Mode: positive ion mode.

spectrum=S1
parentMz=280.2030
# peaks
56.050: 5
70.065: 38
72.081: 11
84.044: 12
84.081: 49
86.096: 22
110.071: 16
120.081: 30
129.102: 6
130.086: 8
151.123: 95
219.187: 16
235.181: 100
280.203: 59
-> Tentative composition C15H26N3O2+. Estimated probability 0.61. RT = 81 s.
Peak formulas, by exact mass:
- 56.050 = C3H6N+
- 70.065 = C4H8N+
- 72.081 = C4H10N+
- 84.044 = C4H6NO+ loss of C11H20N2O
- 84.081 = C5H10N+ loss of C10H16N2O2
- 86.096 = C5H12N+ loss of C10H14N2O2
- 110.071 = C5H8N3+ loss of C10H18O2
- 120.081 = C8H10N+ loss of C7H16N2O2
- 129.102 = C6H13N2O+ loss of C9H13NO
- 130.086 = C6H12NO2+ loss of C9H14N2
- 151.123 = C9H15N2+ loss of C6H11NO2
- 219.187 = C14H23N2+ loss of CH3NO2
- 235.181 = C14H23N2O+ loss of CH3NO
- 280.203 = C15H26N3O2+ (precursor)

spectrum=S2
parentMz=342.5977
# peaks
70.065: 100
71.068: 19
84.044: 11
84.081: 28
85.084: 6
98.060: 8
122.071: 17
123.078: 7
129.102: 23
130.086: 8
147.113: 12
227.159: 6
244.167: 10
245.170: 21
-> Low-mass fragments fit 130.086 C6H12NO2+, 129.102 C6H13N2O+, 122.071 C6H8N3+, 98.060 C5H8NO+, 84.081 C5H10N+, 84.044 C4H6NO+, 70.065 C4H8N+. Possible markers: 84.081 (lysine or pipecolate immonium), 70.065 (proline immonium). No formula scored well. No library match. RT = 82 s

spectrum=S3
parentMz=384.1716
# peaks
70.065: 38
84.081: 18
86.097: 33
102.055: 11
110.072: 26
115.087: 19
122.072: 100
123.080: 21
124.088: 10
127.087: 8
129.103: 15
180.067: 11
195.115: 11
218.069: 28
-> Low-mass fragments fit 115.087 C5H11N2O+, 102.055 C4H8NO2+, 86.097 C5H12N+, 84.081 C5H10N+, 70.065 C4H8N+. Possible markers: 86.097 (leucine or isoleucine immonium), 84.081 (lysine or pipecolate immonium), 70.065 (proline immonium). No formula scored well. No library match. RT = 84 s

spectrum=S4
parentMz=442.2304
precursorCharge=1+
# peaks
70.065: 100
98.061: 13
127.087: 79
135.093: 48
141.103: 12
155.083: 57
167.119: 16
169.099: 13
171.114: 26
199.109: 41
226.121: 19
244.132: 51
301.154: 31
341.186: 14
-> Likely formula C19H31N5O7 ([M+H]+, ion C19H32N5O7+). A better scan would help confirm this. Estimated probability 0.91. RT = 84 s.
Peak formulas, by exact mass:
- 70.065 = C4H8N+
- 98.061 = C5H8NO+
- 127.087 = C6H11N2O+
- 135.093 = C8H11N2+
- 141.103 = C7H13N2O+
- 244.132 = C13H16N4O+•
- 301.154 = C17H21N2O3+ loss of C2H11N3O4
- 341.186 = C18H23N5O2+•

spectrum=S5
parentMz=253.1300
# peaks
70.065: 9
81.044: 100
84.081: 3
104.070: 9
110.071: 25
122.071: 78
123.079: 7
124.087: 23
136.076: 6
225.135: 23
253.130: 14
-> Tentative composition C11H17N4O3+. Estimated probability 0.53. RT = 85 s.
Peak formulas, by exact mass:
- 70.065 = C4H8N+ loss of C7H9N3O3
- 81.044 = C4H5N2+ loss of C7H12N2O3
- 104.070 = C4H10NO2+ loss of C7H7N3O
- 110.071 = C5H8N3+ loss of C6H9NO3
- 122.071 = C6H8N3+ loss of C5H9NO3
- 124.087 = C6H10N3+ loss of C5H7NO3
- 136.076 = C8H10NO+ loss of C3H7N3O2
- 225.135 = C10H17N4O2+ loss of CO
- 253.130 = C11H17N4O3+ (precursor)

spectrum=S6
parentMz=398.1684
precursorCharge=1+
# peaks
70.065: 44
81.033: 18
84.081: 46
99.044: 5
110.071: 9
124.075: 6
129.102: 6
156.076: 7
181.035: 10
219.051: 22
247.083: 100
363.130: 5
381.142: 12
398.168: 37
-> Losses from the precursor: NH3 to 381.142. Formula candidates: C16H24N5O7+ (97% of fragment height). The first would be C16H23N5O7 as [M+H]+. Under C16H24N5O7+: fragments: 381.142 C16H21N4O7+, 363.130 C16H19N4O6+, 247.083 C11H11N4O3+, 219.051 C9H7N4O3+, 181.035 C6H5N4O3+, 156.076 C6H10N3O2+, 129.102 C6H13N2O+, 124.075 C7H10NO+, 110.071 C5H8N3+, 99.044 C5H7O2+, 84.081 C5H10N+, 81.033 C5H5O+, 70.065 C4H8N+. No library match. RT = 85 s

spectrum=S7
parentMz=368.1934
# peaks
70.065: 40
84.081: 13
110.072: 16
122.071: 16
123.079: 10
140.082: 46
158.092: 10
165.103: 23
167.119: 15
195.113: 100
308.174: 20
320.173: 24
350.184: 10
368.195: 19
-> Tentative composition C16H26N5O5+. Estimated probability 0.84. RT = 85 s.
Peak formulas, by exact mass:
- 70.065 = C4H8N+
- 84.081 = C5H10N+
- 110.072 = C5H8N3+
- 122.071 = C6H8N3+
- 140.082 = C6H10N3O+
- 158.092 = C6H12N3O2+
- 165.103 = C9H13N2O+
- 167.119 = C9H15N2O+
- 195.113 = C10H15N2O2+ loss of C6H11N3O3
- 320.173 = C15H22N5O3+ loss of CH4O2
- 350.184 = C16H24N5O4+ loss of H2O
- 368.195 = C16H26N5O5+ (precursor)

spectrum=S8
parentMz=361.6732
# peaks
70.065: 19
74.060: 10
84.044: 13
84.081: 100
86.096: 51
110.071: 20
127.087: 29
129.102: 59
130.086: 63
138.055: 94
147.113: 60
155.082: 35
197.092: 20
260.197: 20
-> Low-mass fragments fit 155.082 C7H11N2O2+, 147.113 C6H15N2O2+, 138.055 C7H8NO2+, 130.086 C6H12NO2+, 129.102 C6H13N2O+, 127.087 C6H11N2O+, 110.071 C5H8N3+, 86.096 C5H12N+, 84.081 C5H10N+, 84.044 C4H6NO+, 74.060 C3H8NO+, 70.065 C4H8N+. Possible markers: 110.071 (histidine immonium), 86.096 (leucine or isoleucine immonium), 84.081 (lysine or pipecolate immonium). No formula scored well. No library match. RT = 85 s

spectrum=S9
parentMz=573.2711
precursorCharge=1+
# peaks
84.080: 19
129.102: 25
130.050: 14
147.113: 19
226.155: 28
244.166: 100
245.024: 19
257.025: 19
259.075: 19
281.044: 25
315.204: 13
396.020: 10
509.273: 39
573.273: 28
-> Low-mass fragments fit 147.113 C6H15N2O2+, 130.050 C5H8NO3+, 84.080 C5H10N+. Possible markers: 84.080 (lysine or pipecolate immonium). No formula scored well. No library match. RT = 86 s

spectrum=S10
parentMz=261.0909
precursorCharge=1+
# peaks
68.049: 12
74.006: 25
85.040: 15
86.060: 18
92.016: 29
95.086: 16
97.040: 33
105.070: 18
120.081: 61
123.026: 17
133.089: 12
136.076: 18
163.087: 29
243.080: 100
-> Tentatively Biotin sulfoxide, O=C(O)CCCCC1C2NC(=O)NC2C[S+]1[O-] or a related isomer (C10H16N2O4S, [M+H]+). Likely class: Biotin and derivatives. Estimated probability 0.50. RT = 87 s.
Chance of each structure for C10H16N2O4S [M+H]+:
- Biotin sulfoxide, O=C(O)CCCCC1C2NC(=O)NC2C[S+]1[O-]: 0.35
- other: 0.65
Peak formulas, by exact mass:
- 68.049 = C4H6N+ loss of C6H11NO4S
- 74.006 = C2H4NS+ loss of C8H13NO4
- 85.040 = C3H5N2O+ loss of C7H12O3S
- 86.060 = C4H8NO+ loss of C6H9NO3S
- 92.016 = C2H6NOS+ loss of C8H11NO3
- 95.086 = C7H11+ loss of C3H6N2O4S
- 97.040 = C4H5N2O+ loss of C6H12O3S
- 105.070 = C8H9+ loss of C2H8N2O4S
- 120.081 = C8H10N+ loss of C2H7NO4S
- 123.026 = C7H7S+ loss of C3H10N2O4
- 136.076 = C8H10NO+ loss of C2H7NO3S
- 163.087 = C9H11N2O+ loss of CH6O3S
- 243.080 = C10H15N2O3S+ loss of H2O

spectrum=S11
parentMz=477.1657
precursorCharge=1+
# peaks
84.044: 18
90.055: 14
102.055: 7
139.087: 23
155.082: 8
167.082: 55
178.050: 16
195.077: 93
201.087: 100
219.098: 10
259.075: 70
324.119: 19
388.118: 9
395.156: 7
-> Likely formula C18H28N4O9S ([M+H]+, ion C18H29N4O9S+). Estimated probability 0.82. RT = 87 s.
Chance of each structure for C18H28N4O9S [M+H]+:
- CC(NC(=O)C(CCC(=O)O)NC(=O)C(CCS(C)=O)NC(=O)C1CCC(=O)N1)C(=O)O (in silico): 0.10
- other: 0.90
Peak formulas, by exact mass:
- 84.044 = C4H6NO+
- 90.055 = C3H8NO2+
- 102.055 = C4H8NO2+
- 139.087 = C7H11N2O+
- 155.082 = C7H11N2O2+
- 167.082 = C8H11N2O2+
- 178.050 = C9H8NO3+
- 195.077 = C9H11N2O3+
- 201.087 = C8H13N2O4+
- 219.098 = C8H15N2O5+
- 324.119 = C14H18N3O6+ loss of C4H11NO3S
- 388.118 = C15H22N3O7S+ loss of C3H7NO2
- 395.156 = C17H23N4O7+ loss of CH6O2S

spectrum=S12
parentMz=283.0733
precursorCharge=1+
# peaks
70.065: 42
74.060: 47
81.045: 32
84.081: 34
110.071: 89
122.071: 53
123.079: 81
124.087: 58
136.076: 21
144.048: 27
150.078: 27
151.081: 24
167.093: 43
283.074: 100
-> Likely formula C10H16N2O4S ([M+Na]+, ion C10H16N2NaO4S+). This ion alone may not settle the call. Estimated probability 0.93. RT = 88 s.
Peak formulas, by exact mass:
- 70.065 = C4H8N+
- 74.060 = C3H8NO+
- 81.045 = C4H5N2+
- 84.081 = C5H10N+ loss of C5H6NNaO4S
- 136.076 = C8H10NO+ loss of C2H6NNaO3S
- 144.048 = C6H10NOS+ loss of C4H6NNaO3
- 283.074 = C10H16N2NaO4S+ (precursor)

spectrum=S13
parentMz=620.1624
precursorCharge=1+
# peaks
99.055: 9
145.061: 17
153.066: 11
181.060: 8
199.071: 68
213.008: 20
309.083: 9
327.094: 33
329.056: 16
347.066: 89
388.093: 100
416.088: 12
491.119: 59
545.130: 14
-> Losses from the precursor: C2H5NO2 to 545.130, C5H7NO3 to 491.119. Low-mass fragments fit 153.066 C7H9N2O2+, 145.061 C5H9N2O3+, 99.055 C4H7N2O+. No formula scored well. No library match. RT = 88 s

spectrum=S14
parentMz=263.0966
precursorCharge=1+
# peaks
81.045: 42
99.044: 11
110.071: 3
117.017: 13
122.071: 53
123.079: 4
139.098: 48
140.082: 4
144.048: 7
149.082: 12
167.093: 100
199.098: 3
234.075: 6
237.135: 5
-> Best structure, with high confidence: Thiochrome, CC1=C(CCO)SC2=Nc3nc(C)ncc3CN21 (C12H14N4OS, [M+H]+). A better scan would help confirm this. Estimated probability 0.92. RT = 89 s.
Chance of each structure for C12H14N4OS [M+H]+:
- Thiochrome, CC1=C(CCO)SC2=Nc3nc(C)ncc3CN21: 0.92
- other: 0.08
Peak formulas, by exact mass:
- 81.045 = C4H5N2+ loss of C8H10N2OS
- 122.071 = C6H8N3+ loss of C6H7NOS
- 139.098 = C6H11N4+ loss of C6H4OS
- 144.048 = C6H10NOS+ loss of C6H5N3
- 149.082 = C7H9N4+ loss of C5H6OS
- 167.093 = C7H11N4O+ loss of C5H4S

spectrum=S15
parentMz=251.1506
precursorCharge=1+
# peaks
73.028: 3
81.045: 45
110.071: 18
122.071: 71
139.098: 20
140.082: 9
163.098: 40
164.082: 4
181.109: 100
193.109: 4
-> Tentative composition C12H19N4O2+. Estimated probability 0.55. RT = 89 s.
Peak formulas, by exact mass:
- 81.045 = C4H5N2+ loss of C8H14N2O2
- 110.071 = C5H8N3+ loss of C7H11NO2
- 122.071 = C6H8N3+ loss of C6H11NO2
- 139.098 = C6H11N4+ loss of C6H8O2
- 140.082 = C6H10N3O+ loss of C6H9NO
- 163.098 = C8H11N4+ loss of C4H8O2
- 181.109 = C8H13N4O+ loss of C4H6O

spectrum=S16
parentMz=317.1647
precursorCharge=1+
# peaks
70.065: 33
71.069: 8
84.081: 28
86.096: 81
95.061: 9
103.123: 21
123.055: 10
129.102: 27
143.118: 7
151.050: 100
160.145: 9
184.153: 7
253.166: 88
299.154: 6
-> Likely formula C13H24N4O3S ([M+H]+, ion C13H25N4O3S+). Estimated probability 0.85. RT = 89 s.
Peak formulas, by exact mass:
- 70.065 = C4H8N+
- 84.081 = C5H10N+
- 86.096 = C5H12N+
- 95.061 = C5H7N2+
- 103.123 = C5H15N2+
- 123.055 = C6H7N2O+ loss of C7H18N2O2S
- 129.102 = C6H13N2O+ loss of C7H12N2O2S
- 143.118 = C7H15N2O+ loss of C6H10N2O2S
- 151.050 = C7H7N2O2+ loss of C6H18N2OS
- 160.145 = C7H18N3O+ loss of C6H7NO2S
- 253.166 = C12H21N4O2+ loss of CH4OS
- 299.154 = C13H23N4O2S+ loss of H2O

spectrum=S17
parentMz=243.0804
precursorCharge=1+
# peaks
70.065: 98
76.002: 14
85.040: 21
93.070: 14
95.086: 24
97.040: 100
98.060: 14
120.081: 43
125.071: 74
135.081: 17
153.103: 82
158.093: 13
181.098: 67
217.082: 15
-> Likely formula C10H14N2O3S ([M+H]+, ion C10H15N2O3S+). Estimated probability 0.82. RT = 90 s.
Chance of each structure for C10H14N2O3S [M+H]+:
- alpha-Dehydrobiotin, O=C(O)C=CCCC1SCC2NC(=O)NC21: 0.46
- CC(=O)NCCc1ccc(S(N)(=O)=O)cc1: 0.04
- other: 0.50
Peak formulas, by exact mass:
- 70.065 = C4H8N+ loss of C6H7NO3S
- 85.040 = C3H5N2O+ loss of C7H10O2S
- 93.070 = C7H9+ loss of C3H6N2O3S
- 95.086 = C7H11+ loss of C3H4N2O3S
- 97.040 = C4H5N2O+ loss of C6H10O2S
- 98.060 = C5H8NO+ loss of C5H7NO2S
- 120.081 = C8H10N+ loss of C2H5NO3S
- 125.071 = C6H9N2O+ loss of C4H6O2S
- 135.081 = C9H11O+ loss of CH4N2O2S
- 153.103 = C8H13N2O+ loss of C2H2O2S
- 181.098 = C9H13N2O2+ loss of CH2OS

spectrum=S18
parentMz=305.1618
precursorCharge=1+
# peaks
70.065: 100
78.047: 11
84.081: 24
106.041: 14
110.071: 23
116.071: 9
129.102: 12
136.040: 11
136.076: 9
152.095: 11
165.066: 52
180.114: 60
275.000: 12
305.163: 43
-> Tentative composition C15H21N4O3+. Estimated probability 0.82. RT = 90 s.
Peak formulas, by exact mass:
- 70.065 = C4H8N+
- 78.047 = C6H6+•
- 84.081 = C5H10N+
- 106.041 = C7H6O+•
- 110.071 = C5H8N3+ loss of C10H13NO3
- 116.071 = C5H10NO2+ loss of C10H11N3O
- 129.102 = C6H13N2O+ loss of C9H8N2O2
- 136.040 = C7H6NO2+ loss of C8H15N3O
- 136.076 = C8H10NO+ loss of C7H11N3O2
- 152.095 = C8H12N2O+•
- 165.066 = C8H9N2O2+ loss of C7H12N2O
- 180.114 = C9H14N3O+ loss of C6H7NO2
- 305.163 = C15H21N4O3+ (precursor)

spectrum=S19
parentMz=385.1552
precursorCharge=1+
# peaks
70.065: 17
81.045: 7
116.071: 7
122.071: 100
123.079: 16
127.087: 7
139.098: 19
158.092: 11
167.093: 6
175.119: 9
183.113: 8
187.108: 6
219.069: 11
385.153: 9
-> Low-mass fragments fit 167.093 C7H11N4O+, 158.092 C6H12N3O2+, 139.098 C6H11N4+, 127.087 C6H11N2O+, 122.071 C6H8N3+, 116.071 C5H10NO2+, 81.045 C4H5N2+, 70.065 C4H8N+. Possible markers: 70.065 (proline immonium). Formula candidates: C16H25N4O5S+ (100% of fragment height). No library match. RT = 90 s

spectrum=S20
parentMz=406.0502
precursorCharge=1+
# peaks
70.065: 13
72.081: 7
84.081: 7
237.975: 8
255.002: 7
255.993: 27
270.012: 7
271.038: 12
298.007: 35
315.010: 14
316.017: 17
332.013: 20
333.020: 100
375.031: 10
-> Low-mass fragments fit 84.081 C5H10N+, 72.081 C4H10N+, 70.065 C4H8N+. No formula scored well. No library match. RT = 91 s

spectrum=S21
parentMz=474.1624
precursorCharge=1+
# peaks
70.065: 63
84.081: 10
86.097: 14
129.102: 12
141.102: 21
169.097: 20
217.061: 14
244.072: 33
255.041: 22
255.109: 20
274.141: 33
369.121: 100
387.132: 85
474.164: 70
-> Low-mass fragments fit 169.097 C8H13N2O2+, 141.102 C7H13N2O+, 129.102 C6H13N2O+, 86.097 C5H12N+, 84.081 C5H10N+, 70.065 C4H8N+. Possible markers: 70.065 (proline immonium). No formula scored well. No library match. RT = 91 s

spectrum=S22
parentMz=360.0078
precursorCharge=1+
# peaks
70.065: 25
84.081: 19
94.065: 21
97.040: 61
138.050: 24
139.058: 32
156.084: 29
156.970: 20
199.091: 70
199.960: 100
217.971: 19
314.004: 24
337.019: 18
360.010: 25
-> Low-mass fragments fit 97.040 C4H5N2O+, 94.065 C6H8N+, 84.081 C5H10N+, 70.065 C4H8N+. Possible markers: 84.081 (lysine or pipecolate immonium), 70.065 (proline immonium). No formula scored well. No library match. RT = 91 s

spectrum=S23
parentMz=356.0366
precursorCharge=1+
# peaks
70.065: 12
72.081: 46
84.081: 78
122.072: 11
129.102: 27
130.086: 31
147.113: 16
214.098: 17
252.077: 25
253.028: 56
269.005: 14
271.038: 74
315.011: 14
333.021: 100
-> Low-mass fragments fit 147.113 C6H15N2O2+, 130.086 C6H12NO2+, 129.102 C6H13N2O+, 122.072 C6H8N3+, 84.081 C5H10N+, 72.081 C4H10N+, 70.065 C4H8N+. Possible markers: 84.081 (lysine or pipecolate immonium). No formula scored well. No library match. RT = 91 s

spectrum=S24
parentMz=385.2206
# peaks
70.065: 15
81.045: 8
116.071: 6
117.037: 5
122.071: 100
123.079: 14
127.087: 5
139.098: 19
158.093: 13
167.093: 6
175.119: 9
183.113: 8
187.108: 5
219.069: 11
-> The ion is C16H29N6O5+. Likely class: Polypeptides. A better scan would help confirm this. Estimated probability 0.92. RT = 91 s.
Chance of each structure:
- PyroGlu-Val-Arg, CC(C)C(NC(=O)C1CCC(=O)N1)C(=O)NC(CCCN=C(N)N)C(=O)O as [M+H]+: 0.36
- glutamylvalylarginine, CC(C)C(NC(=O)C(N)CCC(=O)O)C(=O)NC(CCCN=C(N)N)C(=O)O as [M+H-H2O]+: 0.10
- other: 0.54
Peak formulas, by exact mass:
- 70.065 = C4H8N+
- 81.045 = C4H5N2+
- 116.071 = C5H10NO2+
- 122.071 = C6H8N3+
- 123.079 = C6H9N3+•
- 127.087 = C6H11N2O+
- 139.098 = C6H11N4+
- 158.093 = C6H12N3O2+
- 167.093 = C7H11N4O+
- 175.119 = C6H15N4O2+
- 183.113 = C9H15N2O2+
- 187.108 = C8H15N2O3+ loss of C8H14N4O2

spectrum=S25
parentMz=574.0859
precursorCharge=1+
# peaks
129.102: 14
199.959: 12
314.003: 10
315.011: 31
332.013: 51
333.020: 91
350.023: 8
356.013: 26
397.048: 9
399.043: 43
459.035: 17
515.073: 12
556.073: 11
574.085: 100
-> Losses from the precursor: H2O to 556.073. Low-mass fragments fit 129.102 C6H13N2O+. No formula scored well. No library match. RT = 92 s

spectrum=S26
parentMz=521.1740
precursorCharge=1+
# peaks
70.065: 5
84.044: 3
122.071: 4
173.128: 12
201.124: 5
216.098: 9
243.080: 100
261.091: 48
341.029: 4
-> Tentative composition C20H33N4O8S2+. This ion alone may not settle the call. Estimated probability 0.84. RT = 92 s.
Peak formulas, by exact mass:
- 70.065 = C4H8N+
- 173.128 = C8H17N2O2+
- 201.124 = C9H17N2O3+
- 216.098 = C8H14N3O4+

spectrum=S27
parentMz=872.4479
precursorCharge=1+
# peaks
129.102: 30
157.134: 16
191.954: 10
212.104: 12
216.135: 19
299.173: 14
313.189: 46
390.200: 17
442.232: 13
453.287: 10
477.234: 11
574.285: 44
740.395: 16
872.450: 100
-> Tentative composition C36H62N11O14+. This ion alone may not settle the call. Estimated probability 0.63. RT = 93 s.
Peak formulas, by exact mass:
- 129.102 = C6H13N2O+
- 157.134 = C8H17N2O+
- 191.954 = C4O9+•
- 212.104 = C9H14N3O3+
- 216.135 = C9H18N3O3+
- 299.173 = C14H19N8+
- 313.189 = C15H21N8+
- 740.395 = C32H54N9O11+ loss of C4H8N2O3
- 872.450 = C36H62N11O14+ (precursor)

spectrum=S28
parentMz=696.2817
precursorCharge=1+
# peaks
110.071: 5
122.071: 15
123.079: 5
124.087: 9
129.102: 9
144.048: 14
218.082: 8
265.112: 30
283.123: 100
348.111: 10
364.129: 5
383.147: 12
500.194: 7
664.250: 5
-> Low-mass fragments fit 129.102 C6H13N2O+, 124.087 C6H10N3+, 122.071 C6H8N3+. No formula scored well. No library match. RT = 94 s

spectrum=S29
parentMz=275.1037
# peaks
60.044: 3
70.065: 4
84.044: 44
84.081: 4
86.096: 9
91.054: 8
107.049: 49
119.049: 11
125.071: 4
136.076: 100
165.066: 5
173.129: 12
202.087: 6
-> Tentative composition C14H15N2O4+. Estimated probability 0.81. RT = 95 s.
Peak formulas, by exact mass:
- 70.065 = C4H8N+
- 84.044 = C4H6NO+ loss of C10H9NO3
- 84.081 = C5H10N+ loss of C9H5NO4
- 91.054 = C7H7+ loss of C7H8N2O4
- 107.049 = C7H7O+ loss of C7H8N2O3
- 119.049 = C8H7O+ loss of C6H8N2O3
- 125.071 = C6H9N2O+ loss of C8H6O3
- 136.076 = C8H10NO+ loss of C6H5NO3
- 165.066 = C8H9N2O2+ loss of C6H6O2
- 202.087 = C12H12NO2+ loss of C2H3NO2

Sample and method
Sample origin: Escherichia coli
Instrument: Orbitrap ID-X
Preparation in this study: Culture extracts made by butanol extraction, XAD resin adsorption or methanol pellet extraction; non-targeted LC-MS/MS on an Orbitrap ID-X.
This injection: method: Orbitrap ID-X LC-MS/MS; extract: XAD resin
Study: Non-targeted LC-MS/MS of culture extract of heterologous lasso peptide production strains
